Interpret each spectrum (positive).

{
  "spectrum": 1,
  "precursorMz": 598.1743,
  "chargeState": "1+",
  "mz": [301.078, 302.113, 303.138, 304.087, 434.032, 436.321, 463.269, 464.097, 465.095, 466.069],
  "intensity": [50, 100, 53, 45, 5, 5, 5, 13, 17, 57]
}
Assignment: Candidate ion formulas, none certain: C19H37NO18P+, score 0.48. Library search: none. Retention 2815 s. CE 35.

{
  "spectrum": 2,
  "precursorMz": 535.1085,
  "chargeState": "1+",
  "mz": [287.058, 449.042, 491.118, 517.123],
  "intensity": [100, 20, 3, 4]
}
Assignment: Best ion formula, uncertain: C24H23O14+. A better scan would help confirm this. Some main peaks are unassigned, so the spectrum may be mixed. Retention 2833 s. CE 35.

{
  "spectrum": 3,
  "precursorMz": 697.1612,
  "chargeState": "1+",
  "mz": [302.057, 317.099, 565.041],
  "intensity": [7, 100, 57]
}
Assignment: Best ion formula, uncertain: C30H33O19+. A better scan would help confirm this. Retention 2848 s. CE 35.

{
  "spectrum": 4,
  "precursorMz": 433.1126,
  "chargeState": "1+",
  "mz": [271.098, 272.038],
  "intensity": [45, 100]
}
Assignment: Best ion formula, uncertain: C21H21O10+. Possibly formed in the source. Some main peaks are unassigned, so the spectrum may be mixed. Retention 2855 s. CE 35.

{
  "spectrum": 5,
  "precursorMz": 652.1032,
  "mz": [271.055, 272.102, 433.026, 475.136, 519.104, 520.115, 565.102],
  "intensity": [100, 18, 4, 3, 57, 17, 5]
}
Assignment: Candidate ion formulas, none certain: C25H28NNaO16P+, score 0.16. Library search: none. The spectrum may be mixed. Retention 2886 s. CE 35.

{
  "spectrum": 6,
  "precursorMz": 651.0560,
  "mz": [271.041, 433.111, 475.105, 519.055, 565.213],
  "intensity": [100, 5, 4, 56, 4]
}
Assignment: Candidate ion formulas, none certain: C21H25NaO20P+, score 0.22. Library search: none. The spectrum may be mixed. Retention 2892 s. CE 35.

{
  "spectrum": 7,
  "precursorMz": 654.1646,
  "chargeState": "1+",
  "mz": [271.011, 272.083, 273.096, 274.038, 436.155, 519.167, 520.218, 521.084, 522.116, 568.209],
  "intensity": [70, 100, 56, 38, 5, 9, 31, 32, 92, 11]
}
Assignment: Formula: undetermined. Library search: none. Retention 2904 s. CE 35.

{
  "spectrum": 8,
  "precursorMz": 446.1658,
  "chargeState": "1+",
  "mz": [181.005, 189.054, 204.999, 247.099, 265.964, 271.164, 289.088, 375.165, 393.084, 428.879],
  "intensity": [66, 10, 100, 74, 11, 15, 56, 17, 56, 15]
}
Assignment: Composition C19H28NO11+; not identified further. A better scan would help confirm this. Retention 2947 s. CE 35.

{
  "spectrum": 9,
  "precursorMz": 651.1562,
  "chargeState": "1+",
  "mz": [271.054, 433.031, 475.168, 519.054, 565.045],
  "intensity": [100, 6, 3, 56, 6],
  "annotation": ["", "", "", "C26H15O12+", "C23H17O17+"]
}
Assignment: Composition C29H31O17+; not identified further. A better scan would help confirm this. Estimated probability 0.98. Retention 2952 s. CE 35.

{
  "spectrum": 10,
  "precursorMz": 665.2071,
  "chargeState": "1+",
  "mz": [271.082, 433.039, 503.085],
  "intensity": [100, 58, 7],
  "annotation": ["C12H15O7+", "C19H13O12+", ""]
}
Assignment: Best ion formula, uncertain: C31H37O16+. Estimated probability 0.61. Retention 2986 s. CE 35.

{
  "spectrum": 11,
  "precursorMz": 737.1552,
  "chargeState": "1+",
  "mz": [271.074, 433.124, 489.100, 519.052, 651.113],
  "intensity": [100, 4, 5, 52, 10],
  "annotation": ["C19H11O2+", "", "", "", ""]
}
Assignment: Best ion formula, uncertain: C32H33O20+. A better scan would help confirm this. Estimated probability 0.75. Retention 2992 s. CE 35.

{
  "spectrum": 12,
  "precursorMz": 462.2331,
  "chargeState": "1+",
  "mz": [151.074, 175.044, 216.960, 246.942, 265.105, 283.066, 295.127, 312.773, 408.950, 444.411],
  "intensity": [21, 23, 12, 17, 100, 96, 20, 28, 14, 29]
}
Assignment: Best ion formula, uncertain: C21H36NO10+. A better scan would help confirm this. Some main peaks are unassigned, so the spectrum may be mixed. Retention 3008 s. CE 35.

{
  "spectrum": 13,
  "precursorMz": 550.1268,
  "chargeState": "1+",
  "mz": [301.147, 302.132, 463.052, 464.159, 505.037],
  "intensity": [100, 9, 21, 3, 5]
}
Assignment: Composition C25H25O14+; not identified further. The selected precursor is its M+1 isotope peak. Retention 3050 s. CE 35.

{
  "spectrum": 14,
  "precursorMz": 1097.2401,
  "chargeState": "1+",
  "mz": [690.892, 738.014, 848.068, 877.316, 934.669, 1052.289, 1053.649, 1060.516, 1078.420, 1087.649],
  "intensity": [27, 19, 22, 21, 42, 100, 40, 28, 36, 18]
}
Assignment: Composition C50H49O28+; not identified further. This ion alone may not settle the call. Some main peaks are unassigned, so the spectrum may be mixed. Retention 3057 s. CE 35.

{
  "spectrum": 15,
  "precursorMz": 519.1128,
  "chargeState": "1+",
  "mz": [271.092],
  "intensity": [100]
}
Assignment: Composition C24H23O13+; not identified further. A better scan would help confirm this. Some main peaks are unassigned, so the spectrum may be mixed. Retention 3062 s. CE 35.

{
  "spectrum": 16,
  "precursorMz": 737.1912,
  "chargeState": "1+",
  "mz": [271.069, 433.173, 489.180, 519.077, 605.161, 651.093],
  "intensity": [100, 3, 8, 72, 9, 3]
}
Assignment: Candidate ion formulas, none certain: C27H38N4O18P+, score 0.14. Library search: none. Retention 3074 s. CE 35.

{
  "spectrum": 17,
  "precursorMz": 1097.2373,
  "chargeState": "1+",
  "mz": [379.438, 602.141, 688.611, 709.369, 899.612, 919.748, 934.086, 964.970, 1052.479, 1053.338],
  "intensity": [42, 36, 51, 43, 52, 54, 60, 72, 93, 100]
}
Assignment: Best ion formula, uncertain: C50H49O28+. This ion alone may not settle the call. Some main peaks are unassigned, so the spectrum may be mixed. Retention 3085 s. CE 35.

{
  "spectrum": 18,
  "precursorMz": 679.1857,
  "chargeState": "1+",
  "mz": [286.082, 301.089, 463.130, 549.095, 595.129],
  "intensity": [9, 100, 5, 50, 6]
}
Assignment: Candidate ion formulas, none certain: C25H36N4O16P+, score 0.22. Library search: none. Retention 3094 s. CE 35.

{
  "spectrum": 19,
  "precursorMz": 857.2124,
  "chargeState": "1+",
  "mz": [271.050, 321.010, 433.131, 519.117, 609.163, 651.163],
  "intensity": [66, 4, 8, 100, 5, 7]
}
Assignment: Best ion formula, uncertain: C40H41O21+. A better scan would help confirm this. Retention 3095 s. CE 35.

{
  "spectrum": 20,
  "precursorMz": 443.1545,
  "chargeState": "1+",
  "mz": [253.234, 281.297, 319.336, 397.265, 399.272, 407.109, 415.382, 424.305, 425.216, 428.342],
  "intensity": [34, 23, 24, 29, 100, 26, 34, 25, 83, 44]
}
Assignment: Best ion formula, uncertain: C20H27O11+. This ion alone may not settle the call. Some main peaks are unassigned, so the spectrum may be mixed. Retention 3100 s. CE 35.

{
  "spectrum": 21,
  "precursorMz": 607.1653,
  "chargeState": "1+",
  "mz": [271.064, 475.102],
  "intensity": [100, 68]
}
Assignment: Composition C28H31O15+; not identified further. A better scan would help confirm this. Retention 3115 s. CE 35.

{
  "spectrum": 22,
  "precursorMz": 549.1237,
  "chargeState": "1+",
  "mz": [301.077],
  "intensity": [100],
  "annotation": ["C9H17O11+"]
}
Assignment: [M+H]+ of C25H24O14; probably Chrysoeriol 7-O-(6''-malonyl-glucoside), COc1cc(-c2cc(=O)c3c(O)cc(OC4OC(COC(=O)CC(=O)O)C(O)C(O)C4O)cc3o2)ccc1O or a near isomer. A better scan would help confirm this. Estimated probability 0.79. Retention 3121 s. CE 35.
Structure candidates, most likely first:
Chrysoeriol 7-O-(6''-malonyl-glucoside), COc1cc(-c2cc(=O)c3c(O)cc(OC4OC(COC(=O)CC(=O)O)C(O)C(O)C4O)cc3o2)ccc1O as [M+H]+ 0.12
Peonidin 3-(6''-malonyl-glucoside), COc1cc(-c2[o+]c3cc(O)cc(O)c3cc2OC2OC(COC(=O)CC(=O)O)C(O)C(O)C2O)ccc1O as [M]+ 0.04
Luteolin 4'-methyl ether 7-(6''-malonylglucoside), COc1ccc(-c2cc(=O)c3c(O)cc(OC4OC(COC(=O)CC(=O)O)C(O)C(O)C4O)cc3o2)cc1O as [M+H]+ 0.03
not listed 0.81

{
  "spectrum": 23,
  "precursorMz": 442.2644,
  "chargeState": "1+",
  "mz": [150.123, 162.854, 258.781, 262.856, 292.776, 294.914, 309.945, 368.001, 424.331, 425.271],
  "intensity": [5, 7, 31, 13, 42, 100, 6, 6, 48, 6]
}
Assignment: Best ion formula, uncertain: C19H40NO10+. A better scan would help confirm this. Some main peaks are unassigned, so the spectrum may be mixed. Retention 3126 s. CE 35.

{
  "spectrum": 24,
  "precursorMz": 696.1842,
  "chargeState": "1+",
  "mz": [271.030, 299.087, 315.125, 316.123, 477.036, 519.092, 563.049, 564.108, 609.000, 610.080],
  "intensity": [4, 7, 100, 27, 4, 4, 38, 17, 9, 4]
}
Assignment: Composition C31H35O18+; not identified further. The selected precursor is its M+1 isotope peak. Retention 3132 s. CE 35.

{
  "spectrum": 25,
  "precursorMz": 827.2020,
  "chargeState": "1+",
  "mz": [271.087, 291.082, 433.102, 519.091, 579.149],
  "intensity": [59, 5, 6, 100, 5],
  "annotation": ["", "", "", "C27H19O11+", "C30H27O12+"]
}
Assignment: Likely formula C39H38O20 ([M+H]+, ion C39H39O20+). A better scan would help confirm this. Estimated probability 0.79. Retention 3155 s. CE 35.

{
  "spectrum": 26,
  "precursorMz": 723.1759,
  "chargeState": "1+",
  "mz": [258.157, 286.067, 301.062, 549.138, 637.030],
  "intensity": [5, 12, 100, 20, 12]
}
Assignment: Candidate ion formulas, none certain: C37H31N4O10S+, score 0.13. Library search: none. Retention 3175 s. CE 35.

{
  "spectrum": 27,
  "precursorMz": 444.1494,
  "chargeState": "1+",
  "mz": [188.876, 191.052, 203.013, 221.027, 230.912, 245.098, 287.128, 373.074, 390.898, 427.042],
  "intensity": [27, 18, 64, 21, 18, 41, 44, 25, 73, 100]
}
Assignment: Composition C19H26NO11+; not identified further. A better scan would help confirm this. Some main peaks are unassigned, so the spectrum may be mixed. Retention 3188 s. CE 35.

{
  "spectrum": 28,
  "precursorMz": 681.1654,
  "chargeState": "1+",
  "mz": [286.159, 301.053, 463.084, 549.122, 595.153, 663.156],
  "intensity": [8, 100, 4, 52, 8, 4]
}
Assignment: Best ion formula, uncertain: C30H33O18+. A better scan would help confirm this. Retention 3199 s. CE 35.

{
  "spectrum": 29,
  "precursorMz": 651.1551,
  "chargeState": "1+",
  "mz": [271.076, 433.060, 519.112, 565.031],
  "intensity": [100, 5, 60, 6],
  "annotation": ["C19H11O2+", "C16H17O14+", "C24H23O13+", ""]
}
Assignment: Composition C29H31O17+; not identified further. A better scan would help confirm this. Estimated probability 0.97. Retention 3200 s. CE 35.

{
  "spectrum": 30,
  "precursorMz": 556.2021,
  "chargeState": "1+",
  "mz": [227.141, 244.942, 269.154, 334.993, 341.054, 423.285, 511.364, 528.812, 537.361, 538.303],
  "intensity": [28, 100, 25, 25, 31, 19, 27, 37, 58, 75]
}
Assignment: Best ion formula, uncertain: C25H34NO13+. Some main peaks are unassigned, so the spectrum may be mixed. Retention 3230 s. CE 35.

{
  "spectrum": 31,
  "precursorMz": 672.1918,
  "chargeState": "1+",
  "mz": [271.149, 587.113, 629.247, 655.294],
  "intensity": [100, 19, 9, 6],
  "annotation": ["C21H19+", "", "", ""]
}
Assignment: Best ion formula, uncertain: C32H34NO15+. This ion alone may not settle the call. Estimated probability 0.69. Retention 3250 s. CE 35.

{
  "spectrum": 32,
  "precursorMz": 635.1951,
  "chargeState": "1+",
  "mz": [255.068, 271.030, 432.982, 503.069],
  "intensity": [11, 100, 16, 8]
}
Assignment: Candidate ion formulas, none certain: C24H36N4O14P+, score 0.09. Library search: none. Retention 3259 s. CE 35.

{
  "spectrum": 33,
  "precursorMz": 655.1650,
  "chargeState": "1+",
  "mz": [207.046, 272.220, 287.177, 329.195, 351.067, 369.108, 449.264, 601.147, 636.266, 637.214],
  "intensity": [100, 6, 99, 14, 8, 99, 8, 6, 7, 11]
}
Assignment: Best ion formula, uncertain: C32H31O15+. A better scan would help confirm this. Retention 3260 s. CE 35.

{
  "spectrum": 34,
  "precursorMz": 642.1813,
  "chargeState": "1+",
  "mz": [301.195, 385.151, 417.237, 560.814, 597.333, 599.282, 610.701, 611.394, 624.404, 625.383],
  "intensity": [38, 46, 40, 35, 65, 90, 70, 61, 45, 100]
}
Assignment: Best ion formula, uncertain: C31H32NO14+. This ion alone may not settle the call. Some main peaks are unassigned, so the spectrum may be mixed. Retention 3282 s. CE 35.

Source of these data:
Listed for the study as a whole: Petroselinum crispum, blank sample
Instrument: LTQ-FT (Thermo Fisher Scientific)
Sample: organism: Petroselinum crispum; cultivar: Paramount; treatment: greenhouse grown, 34S labeled
Title: LC-MS analysis of parsley
Accession: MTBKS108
